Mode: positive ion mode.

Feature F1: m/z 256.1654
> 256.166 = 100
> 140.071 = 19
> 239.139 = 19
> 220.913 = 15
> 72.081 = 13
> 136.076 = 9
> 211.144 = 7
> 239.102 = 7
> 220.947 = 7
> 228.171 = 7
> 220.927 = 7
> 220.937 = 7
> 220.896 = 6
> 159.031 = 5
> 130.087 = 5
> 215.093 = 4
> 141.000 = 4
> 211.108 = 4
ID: Ion formula probably C12H22N3O3+. This spectrum alone may not be enough to confirm it. Confidence 0.77. Eluted at 0.8 min.
Assigned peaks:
  72.081 = C4H10N+ (loss of C8H12N2O3)
  130.087 = C6H12NO2+ (loss of C6H10N2O)
  136.076 = C8H10NO+ (loss of C4H12N2O2)
  140.071 = C7H10NO2+ (loss of C5H12N2O)
  211.108 = C10H15N2O3+ (loss of C2H7N)
  211.144 = C11H19N2O2+ (loss of CH3NO)
  228.171 = C11H22N3O2+ (loss of CO)
  239.139 = C12H19N2O3+ (loss of NH3)
  256.166 = C12H22N3O3+ precursor

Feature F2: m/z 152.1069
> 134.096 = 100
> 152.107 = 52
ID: [M+H]+ of C9H13NO; best candidate, uncertain: Cathine, CC(N)C(O)c1ccccc1. Confidence 0.64. Eluted at 0.8 min.
Possible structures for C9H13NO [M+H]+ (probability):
  0.64 Cathine, CC(N)C(O)c1ccccc1
  0.36 something else
Assigned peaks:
  134.096 = C9H12N+ (loss of H2O)
  152.107 = C9H14NO+ precursor

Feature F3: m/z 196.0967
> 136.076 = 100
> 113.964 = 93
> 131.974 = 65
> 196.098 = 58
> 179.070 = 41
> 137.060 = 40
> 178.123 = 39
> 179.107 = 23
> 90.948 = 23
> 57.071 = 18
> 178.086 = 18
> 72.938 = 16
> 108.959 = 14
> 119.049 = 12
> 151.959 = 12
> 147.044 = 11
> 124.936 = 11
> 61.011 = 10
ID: C10H14NO3+; most likely C10H13NO3 as [M+H]+. No structure assigned. Eluted at 0.9 min.

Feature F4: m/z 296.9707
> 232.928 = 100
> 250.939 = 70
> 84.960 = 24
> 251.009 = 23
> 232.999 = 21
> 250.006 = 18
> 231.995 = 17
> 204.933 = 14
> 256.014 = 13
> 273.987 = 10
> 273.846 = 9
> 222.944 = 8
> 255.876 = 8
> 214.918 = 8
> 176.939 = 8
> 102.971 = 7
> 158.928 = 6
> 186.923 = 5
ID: Reads as inorganic or metal-containing ion. Confidence 0.80. Eluted at 0.6 min.

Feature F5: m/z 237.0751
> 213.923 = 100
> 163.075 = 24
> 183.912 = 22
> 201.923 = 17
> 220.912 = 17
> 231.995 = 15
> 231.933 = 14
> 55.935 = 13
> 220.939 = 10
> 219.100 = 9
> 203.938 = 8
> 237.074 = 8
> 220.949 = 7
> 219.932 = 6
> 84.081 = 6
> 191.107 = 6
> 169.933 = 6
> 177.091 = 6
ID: Reads as inorganic or metal-containing ion. Confidence 0.80. Eluted at 0.7 min.

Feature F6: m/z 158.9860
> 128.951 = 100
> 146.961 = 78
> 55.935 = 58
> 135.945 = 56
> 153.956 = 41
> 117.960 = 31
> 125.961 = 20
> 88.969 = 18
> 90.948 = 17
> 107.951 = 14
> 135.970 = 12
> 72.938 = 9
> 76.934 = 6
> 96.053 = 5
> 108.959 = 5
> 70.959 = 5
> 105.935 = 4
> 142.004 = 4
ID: Reads as inorganic or metal-containing ion. Confidence 0.80. Eluted at 1.4 min.

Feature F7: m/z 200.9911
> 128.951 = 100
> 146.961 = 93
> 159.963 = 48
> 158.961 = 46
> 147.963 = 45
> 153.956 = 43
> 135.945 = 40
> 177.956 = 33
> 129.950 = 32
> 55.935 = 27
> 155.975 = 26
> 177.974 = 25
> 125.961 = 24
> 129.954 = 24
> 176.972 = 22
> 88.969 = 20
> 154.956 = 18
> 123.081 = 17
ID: Reads as inorganic or metal-containing ion. Confidence 0.80. Eluted at 0.2 min.

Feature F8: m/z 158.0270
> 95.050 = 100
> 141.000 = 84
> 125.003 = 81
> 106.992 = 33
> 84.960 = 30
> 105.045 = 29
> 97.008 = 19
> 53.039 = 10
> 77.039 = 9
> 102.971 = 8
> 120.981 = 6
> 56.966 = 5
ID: Ion formula C6H8NO2S+; adduct and structure open. Some main peaks are unassigned, so the spectrum may be mixed. Eluted at 1.0 min.

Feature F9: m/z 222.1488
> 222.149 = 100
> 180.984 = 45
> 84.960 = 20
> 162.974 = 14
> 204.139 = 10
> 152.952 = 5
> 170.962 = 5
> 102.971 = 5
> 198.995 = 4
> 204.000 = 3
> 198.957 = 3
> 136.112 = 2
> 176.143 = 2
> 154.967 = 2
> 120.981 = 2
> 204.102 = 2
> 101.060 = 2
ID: Ion formula probably C13H20NO2+. This spectrum alone may not be enough to confirm it. Eluted at 1.0 min.

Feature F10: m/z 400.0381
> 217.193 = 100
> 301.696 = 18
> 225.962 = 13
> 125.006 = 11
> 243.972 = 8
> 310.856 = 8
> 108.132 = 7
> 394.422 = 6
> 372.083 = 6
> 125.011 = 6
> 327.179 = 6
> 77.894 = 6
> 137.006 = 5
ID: Reads as inorganic or metal-containing ion. This scan alone may not settle the call. Confidence 0.78. Eluted at 0.2 min.

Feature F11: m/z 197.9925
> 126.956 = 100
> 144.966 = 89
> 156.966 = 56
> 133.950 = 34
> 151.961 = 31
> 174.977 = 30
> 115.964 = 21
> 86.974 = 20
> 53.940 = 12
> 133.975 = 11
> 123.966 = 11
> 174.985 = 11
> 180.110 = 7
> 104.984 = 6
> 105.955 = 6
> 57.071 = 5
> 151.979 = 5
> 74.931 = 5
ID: Reads as inorganic or metal-containing ion. Confidence 0.80. Eluted at 0.3 min.

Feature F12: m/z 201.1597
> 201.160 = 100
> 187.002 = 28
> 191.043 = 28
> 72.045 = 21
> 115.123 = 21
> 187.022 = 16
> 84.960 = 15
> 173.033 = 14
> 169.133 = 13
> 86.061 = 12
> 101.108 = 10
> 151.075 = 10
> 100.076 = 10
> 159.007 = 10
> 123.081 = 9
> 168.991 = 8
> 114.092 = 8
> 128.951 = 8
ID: Ion formula probably C10H21N2O2+. This spectrum alone may not be enough to confirm it. Eluted at 0.9 min.

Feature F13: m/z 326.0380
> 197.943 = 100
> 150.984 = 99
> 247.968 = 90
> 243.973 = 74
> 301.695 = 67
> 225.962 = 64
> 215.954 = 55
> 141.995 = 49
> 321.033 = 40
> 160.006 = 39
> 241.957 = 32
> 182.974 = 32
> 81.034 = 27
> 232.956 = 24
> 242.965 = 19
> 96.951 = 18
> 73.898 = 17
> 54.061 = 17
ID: Reads as inorganic or metal-containing ion. Confidence 0.80. Eluted at 1.2 min.

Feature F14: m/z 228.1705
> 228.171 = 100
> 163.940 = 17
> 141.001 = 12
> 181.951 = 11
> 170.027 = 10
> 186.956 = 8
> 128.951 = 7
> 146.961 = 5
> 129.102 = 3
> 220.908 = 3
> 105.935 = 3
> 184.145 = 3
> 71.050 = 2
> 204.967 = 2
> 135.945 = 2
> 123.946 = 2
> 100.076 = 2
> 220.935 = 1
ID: Fragments with one fitting formula: 129.102 C6H13N2O+, 100.076 C5H10NO+, 71.050 C4H7O+. Eluted at 0.8 min.

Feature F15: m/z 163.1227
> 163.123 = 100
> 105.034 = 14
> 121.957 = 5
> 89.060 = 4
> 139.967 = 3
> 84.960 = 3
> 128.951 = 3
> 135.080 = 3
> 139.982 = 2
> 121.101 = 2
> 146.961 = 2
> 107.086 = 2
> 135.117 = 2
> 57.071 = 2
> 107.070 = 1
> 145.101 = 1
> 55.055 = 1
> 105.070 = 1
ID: Ion formula probably C10H15N2+. This spectrum alone may not be enough to confirm it. Eluted at 1.3 min.

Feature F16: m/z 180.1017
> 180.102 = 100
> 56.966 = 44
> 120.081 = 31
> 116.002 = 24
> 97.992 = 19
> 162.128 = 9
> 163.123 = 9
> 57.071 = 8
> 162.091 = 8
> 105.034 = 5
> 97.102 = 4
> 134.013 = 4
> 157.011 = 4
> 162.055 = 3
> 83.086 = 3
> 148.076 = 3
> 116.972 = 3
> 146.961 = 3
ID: C10H14NO2+; most likely C10H13NO2 as [M+H]+. No structure assigned. Eluted at 1.3 min.

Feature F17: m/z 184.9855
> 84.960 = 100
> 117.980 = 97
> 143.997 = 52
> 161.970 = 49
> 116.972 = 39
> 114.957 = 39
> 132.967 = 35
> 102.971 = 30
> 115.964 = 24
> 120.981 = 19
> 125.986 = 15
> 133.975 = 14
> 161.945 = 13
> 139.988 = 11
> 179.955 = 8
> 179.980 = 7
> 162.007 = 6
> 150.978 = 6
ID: Reads as inorganic or metal-containing ion. Confidence 0.80. Eluted at 0.3 min.

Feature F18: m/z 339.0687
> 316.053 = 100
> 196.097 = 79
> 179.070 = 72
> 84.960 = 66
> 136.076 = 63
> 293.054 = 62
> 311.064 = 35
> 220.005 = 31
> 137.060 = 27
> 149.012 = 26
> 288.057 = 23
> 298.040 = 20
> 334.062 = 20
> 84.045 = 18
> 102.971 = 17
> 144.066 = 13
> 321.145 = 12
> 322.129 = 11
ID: Likely calcium adduct ion: CaC13H19N2O4S+. Confidence 0.54. Eluted at 0.9 min.

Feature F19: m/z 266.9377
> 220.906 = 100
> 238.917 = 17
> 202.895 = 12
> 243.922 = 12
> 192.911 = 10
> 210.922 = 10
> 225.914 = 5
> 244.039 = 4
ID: Reads as inorganic or metal-containing ion. Confidence 0.80. Eluted at 0.6 min.

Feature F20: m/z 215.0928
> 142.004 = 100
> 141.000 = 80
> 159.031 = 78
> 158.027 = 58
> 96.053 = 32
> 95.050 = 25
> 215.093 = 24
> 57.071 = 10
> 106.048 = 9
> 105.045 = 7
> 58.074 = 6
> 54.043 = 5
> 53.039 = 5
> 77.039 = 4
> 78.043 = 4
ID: Mass differences fit C4H8 to 159.031. Fragments with one fitting formula: 105.045 C6H5N2+, 95.050 C6H7O+. Eluted at 0.7 min.

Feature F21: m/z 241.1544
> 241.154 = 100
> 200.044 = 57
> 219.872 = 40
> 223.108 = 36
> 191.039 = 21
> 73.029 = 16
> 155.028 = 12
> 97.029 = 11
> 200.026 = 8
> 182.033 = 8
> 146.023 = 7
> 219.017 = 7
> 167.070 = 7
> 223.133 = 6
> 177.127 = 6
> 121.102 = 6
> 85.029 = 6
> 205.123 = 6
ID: Fragments with one fitting formula: 121.102 C9H13+, 97.029 C5H5O2+, 85.029 C4H5O2+, 73.029 C3H5O2+. Eluted at 0.9 min.

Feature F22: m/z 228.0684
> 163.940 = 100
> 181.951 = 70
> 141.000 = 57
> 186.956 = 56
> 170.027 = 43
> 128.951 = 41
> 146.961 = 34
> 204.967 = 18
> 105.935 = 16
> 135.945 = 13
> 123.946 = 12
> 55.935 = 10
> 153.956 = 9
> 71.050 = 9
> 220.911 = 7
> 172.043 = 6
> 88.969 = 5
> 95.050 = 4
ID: Ion formula probably C10H14NO3S+. This spectrum alone may not be enough to confirm it. Some main peaks are unassigned, so the spectrum may be mixed. Eluted at 0.1 min.

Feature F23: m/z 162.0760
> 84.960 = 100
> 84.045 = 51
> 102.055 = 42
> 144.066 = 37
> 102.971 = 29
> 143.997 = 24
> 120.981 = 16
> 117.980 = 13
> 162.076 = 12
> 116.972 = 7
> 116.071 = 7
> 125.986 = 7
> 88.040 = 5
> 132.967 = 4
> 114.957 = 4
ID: Ion formula probably C6H12NO4+. Some main peaks are unassigned, so the spectrum may be mixed. Eluted at 0.7 min.

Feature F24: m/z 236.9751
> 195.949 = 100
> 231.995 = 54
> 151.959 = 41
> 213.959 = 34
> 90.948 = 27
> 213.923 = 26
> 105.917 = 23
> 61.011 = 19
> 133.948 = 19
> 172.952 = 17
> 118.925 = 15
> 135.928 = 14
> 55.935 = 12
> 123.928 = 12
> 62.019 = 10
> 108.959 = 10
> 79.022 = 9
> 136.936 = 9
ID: Reads as inorganic or metal-containing ion. Confidence 0.80. Eluted at 1.0 min.

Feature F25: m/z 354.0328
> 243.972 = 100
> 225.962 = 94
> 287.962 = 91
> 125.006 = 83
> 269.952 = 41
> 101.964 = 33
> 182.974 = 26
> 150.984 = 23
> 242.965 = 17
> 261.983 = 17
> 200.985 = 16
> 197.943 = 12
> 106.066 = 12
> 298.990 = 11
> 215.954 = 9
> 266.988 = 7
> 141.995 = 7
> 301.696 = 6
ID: Reads as inorganic or metal-containing ion. Confidence 0.80. Eluted at 0.3 min.

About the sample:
Organism listed for the study: Synechococcus and Environmental
MS platform: Q-Exactive HF
Preparation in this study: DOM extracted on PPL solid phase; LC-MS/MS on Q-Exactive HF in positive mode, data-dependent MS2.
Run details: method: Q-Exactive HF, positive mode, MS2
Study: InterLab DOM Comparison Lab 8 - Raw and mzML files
Tags: InterLab DOM Samples
